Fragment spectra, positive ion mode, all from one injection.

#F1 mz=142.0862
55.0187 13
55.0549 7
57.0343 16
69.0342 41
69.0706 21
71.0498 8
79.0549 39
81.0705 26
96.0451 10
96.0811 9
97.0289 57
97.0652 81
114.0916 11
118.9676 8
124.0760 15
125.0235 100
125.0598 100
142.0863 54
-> Ion formula probably C7H12NO2+. Collision energy 27.5.
Annotated peaks: 142.0863 C7H12NO2+ precursor; 125.0598 C7H9O2+ (loss of NH3); 124.0760 C7H10NO+ (loss of H2O); 114.0916 C6H12NO+ (loss of CO); 97.0652 C6H9O+ (loss of CH3NO); 97.0289 C5H5O2+ (loss of C2H7N); 96.0811 C6H10N+ (loss of CH2O2); 96.0451 C5H6NO+ (loss of C2H6O); 81.0705 C6H9+ (loss of CH3NO2); 79.0549 C6H7+ (loss of CH5NO2); 71.0498 C4H7O+ (loss of C3H5NO); 69.0706 C5H9+ (loss of C2H3NO2); 69.0342 C4H5O+ (loss of C3H7NO); 57.0343 C3H5O+ (loss of C4H7NO); 55.0549 C4H7+ (loss of C3H5NO2); 55.0187 C3H3O+ (loss of C4H9NO)

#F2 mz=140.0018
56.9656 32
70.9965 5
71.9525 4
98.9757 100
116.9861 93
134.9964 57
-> Likely inorganic or metal-containing ion. Collision energy 27.5.

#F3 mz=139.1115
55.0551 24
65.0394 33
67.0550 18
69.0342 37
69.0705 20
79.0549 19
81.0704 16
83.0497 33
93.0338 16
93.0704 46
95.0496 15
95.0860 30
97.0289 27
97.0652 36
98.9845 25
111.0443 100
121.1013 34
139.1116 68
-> Ion formula probably C9H15O+. This spectrum alone may not be enough to confirm it. Collision energy 27.5.
Annotated peaks: 139.1116 C9H15O+ precursor; 121.1013 C9H13+ (loss of H2O); 97.0652 C6H9O+ (loss of C3H6); 95.0860 C7H11+ (loss of C2H4O); 95.0496 C6H7O+ (loss of C3H8); 93.0704 C7H9+ (loss of C2H6O); 83.0497 C5H7O+ (loss of C4H8); 81.0704 C6H9+ (loss of C3H6O); 79.0549 C6H7+ (loss of C3H8O); 69.0705 C5H9+ (loss of C4H6O); 69.0342 C4H5O+ (loss of C5H10); 67.0550 C5H7+ (loss of C4H8O); 65.0394 C5H5+ (loss of C4H10O); 55.0551 C4H7+ (loss of C5H8O)
Ranked candidates for C9H14O [M+H]+: 2,4-Nonadienal, CCCCC=CC=CC=O (0.18); something else (0.82)

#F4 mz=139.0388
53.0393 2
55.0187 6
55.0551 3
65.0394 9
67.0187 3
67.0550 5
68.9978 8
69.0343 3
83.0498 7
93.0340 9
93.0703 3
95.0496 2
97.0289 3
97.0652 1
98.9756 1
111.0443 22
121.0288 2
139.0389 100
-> C7H7O3+; most likely C7H6O3 as [M+H]+. No structure assigned. Collision energy 27.5.
Annotated peaks: 139.0389 C7H7O3+ precursor; 121.0288 C7H5O2+ (loss of H2O); 111.0443 C6H7O2+ (loss of CO); 97.0289 C5H5O2+ (loss of C2H2O); 95.0496 C6H7O+ (loss of CO2); 93.0340 C6H5O+ (loss of CH2O2); 83.0498 C5H7O+ (loss of C2O2); 69.0343 C4H5O+ (loss of C3H2O2); 68.9978 C3HO2+ (loss of C4H6O); 67.0550 C5H7+ (loss of C2O3); 67.0187 C4H3O+ (loss of C3H4O2); 65.0394 C5H5+ (loss of C2H2O3); 55.0551 C4H7+ (loss of C3O3); 55.0187 C3H3O+ (loss of C4H4O2); 53.0393 C4H5+ (loss of C3H2O3)
Ranked candidates for C7H6O3 [M+H]+: 3,6-dihydroxycyclohepta-2,4,6-trien-1-one, O=c1cc(O)ccc(O)c1 (0.14); 6-methyl-4-oxopyran-2-carbaldehyde, Cc1cc(=O)cc(C=O)o1 (0.10); 2-ethenyl-3-hydroxypyran-4-one, C=Cc1occc(=O)c1O (0.06); 3-ethenyl-4-hydroxypyran-2-one, C=Cc1c(O)ccoc1=O (0.04); something else (0.66)

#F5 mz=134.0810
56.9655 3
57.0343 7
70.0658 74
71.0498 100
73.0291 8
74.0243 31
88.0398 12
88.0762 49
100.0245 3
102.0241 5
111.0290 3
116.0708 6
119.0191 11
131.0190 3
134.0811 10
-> Likely NC(CCCO)C(=O)O (C5H11NO3, [M+H]+). Class: Carboxylic acids and derivatives. Collision energy 27.5.
Annotated peaks: 134.0811 C5H12NO3+ precursor; 116.0708 C5H10NO2+ (loss of H2O); 88.0762 C4H10NO+ (loss of CH2O2); 88.0398 C3H6NO2+ (loss of C2H6O); 74.0243 C2H4NO2+ (loss of C3H8O); 73.0291 C3H5O2+ (loss of C2H7NO); 71.0498 C4H7O+ (loss of CH5NO2); 70.0658 C4H8N+ (loss of CH2O2 + H2O); 57.0343 C3H5O+ (loss of C2H7NO2)
Ranked candidates for C5H11NO3 [M+H]+: NC(CCCO)C(=O)O (0.71); something else (0.29)

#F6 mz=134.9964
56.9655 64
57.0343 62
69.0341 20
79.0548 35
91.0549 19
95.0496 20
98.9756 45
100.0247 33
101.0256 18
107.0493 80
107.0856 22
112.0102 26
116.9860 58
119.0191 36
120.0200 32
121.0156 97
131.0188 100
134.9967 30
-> Neutral losses: H2O to 116.9860, 2 H2O to 98.9756. No confident formula. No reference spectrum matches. Collision energy 27.5.

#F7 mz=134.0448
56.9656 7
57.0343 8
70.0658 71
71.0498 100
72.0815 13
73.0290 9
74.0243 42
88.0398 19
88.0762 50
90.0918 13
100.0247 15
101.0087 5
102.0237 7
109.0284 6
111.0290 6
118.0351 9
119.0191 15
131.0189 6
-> C4H8NO4+; most likely C4H7NO4 as [M+H]+. No structure assigned. Collision energy 27.5.

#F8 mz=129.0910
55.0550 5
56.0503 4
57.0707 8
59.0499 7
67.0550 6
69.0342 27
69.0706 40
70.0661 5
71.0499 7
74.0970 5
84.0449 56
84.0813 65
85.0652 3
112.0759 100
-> Neutral losses: C2H4O2 to 69.0706. Fragments with one fitting formula: 84.0813 C5H10N+, 84.0449 C4H6NO+, 71.0499 C4H7O+, 69.0706 C5H9+, 69.0342 C4H5O+, 59.0499 C3H7O+. No confident formula. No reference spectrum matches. Collision energy 27.5.

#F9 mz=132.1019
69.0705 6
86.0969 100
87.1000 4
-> [M+H]+ of C6H13NO2; a weak lead is Leucine, CC(C)CC(N)C(=O)O or something close to it. Class: Carboxylic acids and derivatives. Collision energy 27.5.
Annotated peaks: 86.0969 C5H12N+ (loss of CH2O2); 69.0705 C5H9+ (loss of CH5NO2)
Ranked candidates for C6H13NO2 [M+H]+: Leucine, CC(C)CC(N)C(=O)O (0.56); Isoleucine, CCC(C)C(N)C(=O)O (0.08); something else (0.36)

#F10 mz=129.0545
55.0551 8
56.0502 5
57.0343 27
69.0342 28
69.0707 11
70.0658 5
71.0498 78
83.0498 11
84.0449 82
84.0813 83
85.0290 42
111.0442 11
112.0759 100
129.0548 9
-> Neutral losses: H2O to 111.0442, CH2O2 to 83.0498, C2H4O2 to 69.0342. Fragments with one fitting formula: 111.0442 C6H7O2+, 85.0290 C4H5O2+, 84.0449 C4H6NO+, 83.0498 C5H7O+, 71.0498 C4H7O+, 69.0342 C4H5O+. No confident formula. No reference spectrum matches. Collision energy 27.5.

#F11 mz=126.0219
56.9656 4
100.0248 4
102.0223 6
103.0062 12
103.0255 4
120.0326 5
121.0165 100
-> Reads as calcium adduct ion (CaC4H8NO+). Collision energy 27.5.

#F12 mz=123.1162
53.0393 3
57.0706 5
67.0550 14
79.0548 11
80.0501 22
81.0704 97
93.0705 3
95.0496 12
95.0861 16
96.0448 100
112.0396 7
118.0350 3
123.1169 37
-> Ion formula C9H15+; adduct and structure open. Collision energy 27.5.
Annotated peaks: 123.1169 C9H15+ precursor; 95.0861 C7H11+ (loss of C2H4); 81.0704 C6H9+ (loss of C3H6); 79.0548 C6H7+ (loss of C3H8); 67.0550 C5H7+ (loss of C4H8); 57.0706 C4H9+ (loss of C5H6)

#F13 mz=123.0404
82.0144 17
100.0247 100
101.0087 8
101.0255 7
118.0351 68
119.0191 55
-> Reads as magnesium adduct ion (MgC4H7N2O+). Collision energy 27.5.

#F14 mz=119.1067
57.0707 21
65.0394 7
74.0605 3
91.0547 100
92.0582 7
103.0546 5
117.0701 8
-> C6H15O2+; most likely C6H14O2 as [M+H]+. No structure assigned. Some main peaks are unassigned, so the spectrum may be mixed. Collision energy 27.5.

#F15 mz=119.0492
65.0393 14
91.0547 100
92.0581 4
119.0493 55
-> Ion formula C8H7O+; adduct and structure open. Collision energy 27.5.
Annotated peaks: 119.0493 C8H7O+ precursor; 91.0547 C7H7+ (loss of CO); 65.0393 C5H5+ (loss of C3H2O)
Ranked candidates: Phenylacetic acid, O=C(O)Cc1ccccc1 as [M+H-H2O]+ (0.30); 4-ethenylidenecyclohexa-2,5-dien-1-one, C=C=C1C=CC(=O)C=C1 as [M+H]+ (0.04); something else (0.66)

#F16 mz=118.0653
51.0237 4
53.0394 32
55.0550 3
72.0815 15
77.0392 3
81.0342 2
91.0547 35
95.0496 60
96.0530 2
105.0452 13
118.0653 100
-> Ion formula probably C8H8N+. Collision energy 27.5.

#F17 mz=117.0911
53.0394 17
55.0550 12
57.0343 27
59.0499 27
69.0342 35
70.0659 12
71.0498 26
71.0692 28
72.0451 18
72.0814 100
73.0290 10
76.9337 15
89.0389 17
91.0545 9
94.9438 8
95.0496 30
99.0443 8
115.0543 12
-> Neutral losses: C2H6O to 71.0498. Fragments with one fitting formula: 73.0290 C3H5O2+, 72.0814 C4H10N+, 72.0451 C3H6NO+, 71.0498 C4H7O+, 70.0659 C4H8N+. No confident formula. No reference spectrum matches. Collision energy 27.5.

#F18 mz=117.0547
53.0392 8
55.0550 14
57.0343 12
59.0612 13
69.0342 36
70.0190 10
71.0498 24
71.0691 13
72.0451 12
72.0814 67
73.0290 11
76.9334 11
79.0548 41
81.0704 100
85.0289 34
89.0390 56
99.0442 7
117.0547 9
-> Ion formula probably C5H9O3+. Some main peaks are unassigned, so the spectrum may be mixed. Collision energy 27.5.

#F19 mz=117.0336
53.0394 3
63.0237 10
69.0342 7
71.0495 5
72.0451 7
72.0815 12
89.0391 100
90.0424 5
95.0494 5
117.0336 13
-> Ion formula probably C8H5O+. Collision energy 27.5.
Annotated peaks: 117.0336 C8H5O+ precursor; 89.0391 C7H5+ (loss of CO); 63.0237 C5H3+ (loss of C3H2O)

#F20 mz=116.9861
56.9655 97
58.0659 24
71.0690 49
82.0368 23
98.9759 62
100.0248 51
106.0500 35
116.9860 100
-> Neutral losses: H2O to 98.9759, C2H4O2 to 56.9655. No confident formula. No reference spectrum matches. Collision energy 27.5.

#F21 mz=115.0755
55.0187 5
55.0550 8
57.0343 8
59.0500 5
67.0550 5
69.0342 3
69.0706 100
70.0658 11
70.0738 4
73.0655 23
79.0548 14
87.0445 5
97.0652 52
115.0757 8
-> Neutral losses: H2O to 97.0652, 2 H2O to 79.0548, C2H2O to 73.0655, CH2O2 to 69.0706. Fragments with one fitting formula: 97.0652 C6H9O+, 73.0655 C4H9O+, 70.0658 C4H8N+, 69.0706 C5H9+, 67.0550 C5H7+. No confident formula. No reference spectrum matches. Collision energy 27.5.

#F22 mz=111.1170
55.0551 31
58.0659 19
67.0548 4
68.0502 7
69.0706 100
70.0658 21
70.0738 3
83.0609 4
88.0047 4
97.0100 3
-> Neutral losses: C3H6 to 69.0706, C4H8 to 55.0551. Fragments with one fitting formula: 69.0706 C5H9+. No confident formula. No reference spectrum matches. Collision energy 27.5.

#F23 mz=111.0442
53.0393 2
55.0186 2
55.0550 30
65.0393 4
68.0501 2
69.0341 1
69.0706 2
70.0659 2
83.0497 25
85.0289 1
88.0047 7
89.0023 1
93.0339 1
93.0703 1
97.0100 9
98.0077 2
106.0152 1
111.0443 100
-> C6H7O2+; most likely C6H6O2 as [M+H]+. No structure assigned. Collision energy 27.5.
Annotated peaks: 111.0443 C6H7O2+ precursor; 83.0497 C5H7O+ (loss of CO); 69.0341 C4H5O+ (loss of C2H2O); 65.0393 C5H5+ (loss of CH2O2); 55.0550 C4H7+ (loss of C2O2); 55.0186 C3H3O+ (loss of C3H4O); 53.0393 C4H5+ (loss of C2H2O2)
Ranked candidates for C6H6O2 [M+H]+: 5-Methylfurfural, Cc1ccc(C=O)o1 (0.27); Hydroquinone, Oc1ccc(O)cc1 (0.07); 2H-pyran-4-carbaldehyde, O=CC1=CCOC=C1 (0.03); something else (0.63)

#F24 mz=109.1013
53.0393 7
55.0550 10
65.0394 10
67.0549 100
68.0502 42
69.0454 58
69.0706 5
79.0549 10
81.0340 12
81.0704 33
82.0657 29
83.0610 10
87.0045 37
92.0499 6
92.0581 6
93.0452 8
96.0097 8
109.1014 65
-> Ion formula probably C8H13+. This spectrum alone may not be enough to confirm it. Collision energy 27.5.

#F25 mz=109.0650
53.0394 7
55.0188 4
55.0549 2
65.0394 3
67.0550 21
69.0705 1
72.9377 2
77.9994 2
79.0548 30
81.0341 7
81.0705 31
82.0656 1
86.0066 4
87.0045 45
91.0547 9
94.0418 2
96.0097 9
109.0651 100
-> Ion formula C7H9O+; adduct and structure open. Collision energy 27.5.
Annotated peaks: 109.0651 C7H9O+ precursor; 91.0547 C7H7+ (loss of H2O); 81.0705 C6H9+ (loss of CO); 81.0341 C5H5O+ (loss of C2H4); 79.0548 C6H7+ (loss of CH2O); 67.0550 C5H7+ (loss of C2H2O); 65.0394 C5H5+ (loss of C2H4O); 55.0549 C4H7+ (loss of C3H2O); 55.0188 C3H3O+ (loss of C4H6); 53.0394 C4H5+ (loss of C3H4O)
Ranked candidates for C7H8O [M+H]+: Benzyl alcohol, OCc1ccccc1 (0.07); 2-propenylfuran, CC=Cc1ccco1 (0.04); something else (0.89)

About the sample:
Study organism: Hypericum longistylum
Mass spectrometer: Q Exactive
Dataset: Reference metabolome of Hypericum longistylum, several tissues, redundant spectra removed
